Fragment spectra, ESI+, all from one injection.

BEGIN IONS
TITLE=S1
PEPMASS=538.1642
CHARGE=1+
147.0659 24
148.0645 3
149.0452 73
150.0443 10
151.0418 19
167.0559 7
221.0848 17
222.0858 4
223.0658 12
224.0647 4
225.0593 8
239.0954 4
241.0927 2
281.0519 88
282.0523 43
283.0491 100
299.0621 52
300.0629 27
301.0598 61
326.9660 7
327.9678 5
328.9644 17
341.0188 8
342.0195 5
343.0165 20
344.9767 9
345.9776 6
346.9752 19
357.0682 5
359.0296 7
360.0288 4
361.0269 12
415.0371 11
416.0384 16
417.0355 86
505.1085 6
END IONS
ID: Fragments with one fitting formula: 149.0452 C5H9O5+, 147.0659 C6H11O4+. RT 1111 s.

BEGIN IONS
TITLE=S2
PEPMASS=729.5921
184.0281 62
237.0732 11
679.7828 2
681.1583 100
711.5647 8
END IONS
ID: Best ion formula, uncertain: C41H82N2O6P+. This scan alone may not settle the call. Some main peaks are unassigned, so the spectrum may be mixed. RT 1113 s.

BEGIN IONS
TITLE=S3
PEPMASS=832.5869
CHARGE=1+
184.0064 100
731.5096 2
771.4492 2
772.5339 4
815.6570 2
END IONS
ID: Best ion formula, uncertain: C48H83NO8P+. This scan alone may not settle the call. RT 1096 s.

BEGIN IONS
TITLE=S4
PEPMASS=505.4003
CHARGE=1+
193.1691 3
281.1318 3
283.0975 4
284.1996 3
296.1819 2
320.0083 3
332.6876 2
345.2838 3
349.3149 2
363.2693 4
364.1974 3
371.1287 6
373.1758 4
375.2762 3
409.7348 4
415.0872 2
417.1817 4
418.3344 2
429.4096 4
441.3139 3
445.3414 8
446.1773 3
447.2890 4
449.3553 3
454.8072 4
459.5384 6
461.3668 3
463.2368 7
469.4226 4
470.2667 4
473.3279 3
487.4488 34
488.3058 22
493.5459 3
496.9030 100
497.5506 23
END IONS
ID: Best ion formula, uncertain: C30H53N2O4+. This scan alone may not settle the call. Some main peaks are unassigned, so the spectrum may be mixed. RT 1091 s.

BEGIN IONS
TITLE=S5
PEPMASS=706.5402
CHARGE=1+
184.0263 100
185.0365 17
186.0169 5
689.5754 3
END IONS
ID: Best ion formula, uncertain: C38H77NO8P+. This ion alone may not settle the call. Some main peaks are unassigned, so the spectrum may be mixed. RT 1091 s.

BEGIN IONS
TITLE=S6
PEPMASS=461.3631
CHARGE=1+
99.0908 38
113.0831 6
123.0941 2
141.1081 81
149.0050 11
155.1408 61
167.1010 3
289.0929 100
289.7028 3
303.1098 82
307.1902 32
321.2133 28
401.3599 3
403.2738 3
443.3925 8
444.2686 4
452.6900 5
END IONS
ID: The ion is C29H49O4+. This scan alone may not settle the call. Some main peaks are unassigned, so the spectrum may be mixed. RT 1109 s.

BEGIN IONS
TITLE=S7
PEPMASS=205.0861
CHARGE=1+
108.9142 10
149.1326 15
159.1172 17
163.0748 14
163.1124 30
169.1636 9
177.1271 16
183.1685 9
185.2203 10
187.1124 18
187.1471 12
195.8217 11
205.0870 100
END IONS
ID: Best ion formula, uncertain: C12H13O3+. This scan alone may not settle the call. RT 1097 s.

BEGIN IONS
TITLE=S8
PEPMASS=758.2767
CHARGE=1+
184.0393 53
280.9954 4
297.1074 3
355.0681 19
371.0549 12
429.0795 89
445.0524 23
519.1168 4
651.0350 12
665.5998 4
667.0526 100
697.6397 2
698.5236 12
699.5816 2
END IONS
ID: Reads as siloxane background ion. This scan alone may not settle the call. Confidence 0.93. RT 1102 s.

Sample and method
Sample origin: Homo sapiens
Mass spectrometer: LTQ Velos ETD
Method: lipidomics LC-MS/MS positive mode
Clinical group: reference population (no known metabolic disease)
Material: cerebrospinal fluid
Project: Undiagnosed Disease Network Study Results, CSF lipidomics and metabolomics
